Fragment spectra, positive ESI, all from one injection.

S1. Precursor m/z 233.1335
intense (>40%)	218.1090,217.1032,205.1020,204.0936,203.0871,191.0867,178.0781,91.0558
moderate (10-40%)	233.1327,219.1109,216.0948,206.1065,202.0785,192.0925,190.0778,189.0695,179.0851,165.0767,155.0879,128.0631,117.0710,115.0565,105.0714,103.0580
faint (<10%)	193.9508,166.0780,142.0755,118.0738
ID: Precursor loses C2H4 to 205.1020, C3H6 to 191.0867, C6H6 to 155.0879. Ion formula C18H17+; adduct and structure open. May be an in-source fragment. RT 267 s.

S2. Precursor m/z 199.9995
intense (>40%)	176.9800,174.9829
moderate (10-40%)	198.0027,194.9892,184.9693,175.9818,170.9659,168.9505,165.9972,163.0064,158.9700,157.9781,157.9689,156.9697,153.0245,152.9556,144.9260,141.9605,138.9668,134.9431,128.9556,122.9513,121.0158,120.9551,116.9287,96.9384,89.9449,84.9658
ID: Reads as inorganic or metal-containing ion. Estimated probability 0.65. RT 112 s.

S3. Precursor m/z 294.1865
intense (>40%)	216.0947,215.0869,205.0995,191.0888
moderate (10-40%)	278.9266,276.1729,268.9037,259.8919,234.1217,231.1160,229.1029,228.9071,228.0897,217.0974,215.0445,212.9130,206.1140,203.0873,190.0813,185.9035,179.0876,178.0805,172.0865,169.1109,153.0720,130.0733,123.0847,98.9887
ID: Ion formula probably C20H24NO+. Much of the strong signal is not assigned to this ion. RT 215 s.

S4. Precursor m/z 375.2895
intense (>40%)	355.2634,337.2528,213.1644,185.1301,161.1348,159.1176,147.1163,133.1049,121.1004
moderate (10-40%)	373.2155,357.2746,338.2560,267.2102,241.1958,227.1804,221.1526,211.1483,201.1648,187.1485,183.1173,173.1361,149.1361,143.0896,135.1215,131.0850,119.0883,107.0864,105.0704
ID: Ion formula probably C24H39O3+. RT 363 s.

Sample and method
Sample origin: Mus musculus
Instrument: maXis
Study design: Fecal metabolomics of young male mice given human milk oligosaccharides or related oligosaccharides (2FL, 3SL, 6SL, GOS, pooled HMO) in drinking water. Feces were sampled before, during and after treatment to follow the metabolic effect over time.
This injection: method: C18 reverse phase, positive ESI LC-MS/MS; treatment stage: Post-treatment; treatment: drinking water only (control); time: day after treatment: d10; material: feces
